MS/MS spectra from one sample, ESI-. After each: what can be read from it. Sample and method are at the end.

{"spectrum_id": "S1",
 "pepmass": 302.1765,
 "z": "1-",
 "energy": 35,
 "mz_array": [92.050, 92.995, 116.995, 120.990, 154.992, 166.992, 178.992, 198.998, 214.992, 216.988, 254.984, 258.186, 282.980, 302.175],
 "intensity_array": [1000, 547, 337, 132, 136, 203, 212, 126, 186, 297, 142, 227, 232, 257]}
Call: Ion formula probably C18H24NO3-. Some main peaks are unassigned, so the spectrum may be mixed. RT 9.4 min.

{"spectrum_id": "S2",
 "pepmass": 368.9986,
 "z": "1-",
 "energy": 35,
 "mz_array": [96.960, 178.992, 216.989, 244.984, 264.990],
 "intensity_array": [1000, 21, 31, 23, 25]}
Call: Candidate ion formulas, none certain: C11H14ClN2O6S2- (score 0.12, explains 74%). The spectrum may be mixed. RT 11.8 min.

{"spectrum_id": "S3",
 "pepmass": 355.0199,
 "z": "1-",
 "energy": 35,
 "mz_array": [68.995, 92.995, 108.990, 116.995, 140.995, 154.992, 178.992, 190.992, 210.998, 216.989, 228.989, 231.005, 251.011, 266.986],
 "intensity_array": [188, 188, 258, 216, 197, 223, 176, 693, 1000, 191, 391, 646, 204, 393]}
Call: No annotation. The spectrum may be mixed. RT 9.1 min.

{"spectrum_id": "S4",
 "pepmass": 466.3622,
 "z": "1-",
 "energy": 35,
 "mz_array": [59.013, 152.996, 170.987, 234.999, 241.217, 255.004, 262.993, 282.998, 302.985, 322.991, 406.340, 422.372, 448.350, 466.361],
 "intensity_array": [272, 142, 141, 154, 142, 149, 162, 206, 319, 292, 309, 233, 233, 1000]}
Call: Losses from the precursor: H2O to 448.350. The spectrum may be mixed. RT 10.7 min.

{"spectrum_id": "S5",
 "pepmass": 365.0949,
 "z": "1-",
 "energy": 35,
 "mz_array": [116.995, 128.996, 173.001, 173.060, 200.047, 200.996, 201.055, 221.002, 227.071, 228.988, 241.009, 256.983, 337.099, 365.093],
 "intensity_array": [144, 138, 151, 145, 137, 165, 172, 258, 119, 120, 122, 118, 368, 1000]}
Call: Tentatively Atovaquone, O=C1C(=O)c2ccccc2C(O)=C1C1CCC(c2ccc(Cl)cc2)CC1 or a related isomer (C22H19ClO3, [M-H]-). The spectrum may be mixed. RT 9.3 min.

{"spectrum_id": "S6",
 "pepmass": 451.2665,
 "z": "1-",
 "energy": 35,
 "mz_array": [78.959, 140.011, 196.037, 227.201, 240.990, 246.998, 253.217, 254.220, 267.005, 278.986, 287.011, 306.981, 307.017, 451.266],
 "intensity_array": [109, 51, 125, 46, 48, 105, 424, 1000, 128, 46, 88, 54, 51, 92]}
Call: Composition C21H41NO7P-; not identified further. The selected precursor is its M+1 isotope peak. The spectrum may be mixed. RT 9.7 min.

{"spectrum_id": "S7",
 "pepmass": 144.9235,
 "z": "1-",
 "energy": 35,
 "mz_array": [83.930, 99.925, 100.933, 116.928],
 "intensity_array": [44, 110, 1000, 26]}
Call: Reads as inorganic or metal-containing ion. (p = 0.80). RT 11.0 min.

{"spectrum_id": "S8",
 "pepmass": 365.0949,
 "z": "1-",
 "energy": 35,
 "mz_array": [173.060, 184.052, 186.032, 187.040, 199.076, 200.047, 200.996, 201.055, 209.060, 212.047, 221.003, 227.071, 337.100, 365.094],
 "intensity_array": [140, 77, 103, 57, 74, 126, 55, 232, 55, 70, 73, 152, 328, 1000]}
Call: Composition C22H18ClO3-; not identified further. Likely class: Naphthalenes. (p = 1.00). RT 11.1 min.
Peaks: 365.094 C22H18ClO3- (precursor); 227.071 C14H11O3-; 212.047 C13H8O3-•; 209.060 C14H9O2-; 201.055 C12H9O3-; 200.047 C12H8O3-•; 199.076 C13H11O2-; 187.040 C11H7O3-; 186.032 C11H6O3-•; 184.052 C12H8O2-•; 173.060 C11H9O2-

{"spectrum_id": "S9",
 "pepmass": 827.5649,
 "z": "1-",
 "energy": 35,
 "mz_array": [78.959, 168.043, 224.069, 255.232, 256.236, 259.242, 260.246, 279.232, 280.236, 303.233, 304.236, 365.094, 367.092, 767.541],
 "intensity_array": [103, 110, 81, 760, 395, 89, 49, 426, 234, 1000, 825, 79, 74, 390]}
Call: Probably PC 36:4, C44H80NO8P, as [M+HCOO]-. The selected precursor is its M+1 isotope peak. (p = 0.89). RT 10.6 min.

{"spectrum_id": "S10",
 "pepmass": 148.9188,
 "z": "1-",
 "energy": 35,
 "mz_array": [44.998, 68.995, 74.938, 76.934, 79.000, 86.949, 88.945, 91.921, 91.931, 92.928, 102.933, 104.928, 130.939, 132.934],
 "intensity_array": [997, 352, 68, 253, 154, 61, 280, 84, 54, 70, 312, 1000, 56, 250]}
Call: Reads as inorganic or metal-containing ion. (p = 0.80). RT 13.0 min.

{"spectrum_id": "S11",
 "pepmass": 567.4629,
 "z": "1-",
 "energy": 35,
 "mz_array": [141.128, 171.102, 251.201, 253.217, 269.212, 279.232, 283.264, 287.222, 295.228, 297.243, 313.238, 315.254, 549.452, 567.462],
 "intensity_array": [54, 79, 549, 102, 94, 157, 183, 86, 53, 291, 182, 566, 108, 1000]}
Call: Likely formula C34H64O6 ([M-H]-, ion C34H63O6-). (p = 0.96). RT 11.7 min.
Peaks: 567.462 C34H63O6- (precursor); 287.222 C16H31O4-; 283.264 C18H35O2-; 279.232 C18H31O2-; 269.212 C16H29O3-; 253.217 C16H29O2-; 251.201 C16H27O2-; 171.102 C9H15O3-; 141.128 C9H17O-

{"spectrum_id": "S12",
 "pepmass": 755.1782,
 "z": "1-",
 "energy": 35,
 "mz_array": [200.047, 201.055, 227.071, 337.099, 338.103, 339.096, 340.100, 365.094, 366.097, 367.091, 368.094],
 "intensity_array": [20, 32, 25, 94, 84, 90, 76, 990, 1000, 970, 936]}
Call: No annotation. RT 10.6 min.

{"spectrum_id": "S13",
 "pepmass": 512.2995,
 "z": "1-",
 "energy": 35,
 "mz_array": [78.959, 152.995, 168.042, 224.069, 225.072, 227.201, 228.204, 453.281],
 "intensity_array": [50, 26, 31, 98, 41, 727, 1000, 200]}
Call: Composition C23H47NO9P-; not identified further. Some main peaks are unassigned, so the spectrum may be mixed. RT 9.8 min.

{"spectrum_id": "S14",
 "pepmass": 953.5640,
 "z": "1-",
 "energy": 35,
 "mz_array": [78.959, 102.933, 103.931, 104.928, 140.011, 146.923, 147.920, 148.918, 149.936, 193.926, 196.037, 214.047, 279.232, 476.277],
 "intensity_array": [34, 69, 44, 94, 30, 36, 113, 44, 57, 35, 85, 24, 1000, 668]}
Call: Ion formula probably C46H87N2O14P2-. Likely class: Glycerophospholipids. (p = 0.84). RT 9.9 min.
Peaks: 279.232 C18H31O2-; 196.037 C5H11NO5P-

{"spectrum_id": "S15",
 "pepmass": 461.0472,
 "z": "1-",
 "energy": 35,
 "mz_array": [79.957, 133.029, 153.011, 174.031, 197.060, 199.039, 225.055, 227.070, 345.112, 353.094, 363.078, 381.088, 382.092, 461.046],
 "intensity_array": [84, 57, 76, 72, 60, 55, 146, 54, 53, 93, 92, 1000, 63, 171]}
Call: Losses from the precursor: SO3 to 381.088. Candidate ion formulas, none certain: C22H18ClO7S- (score 0.09, explains 95%). RT 12.8 min.

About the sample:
Species: Homo sapiens
MS platform: Thermo Orbitrap Fusion Lumos Tribrid
Sample metadata: treatment: CD19 CAR T cell therapy; clinical group: leukemia, short-term responder to CD19 CAR T therapy; method: reversed-phase negative; material: bone marrow serum; time: day 28 after CAR T infusion; sample source: Bone marrow serum
Title: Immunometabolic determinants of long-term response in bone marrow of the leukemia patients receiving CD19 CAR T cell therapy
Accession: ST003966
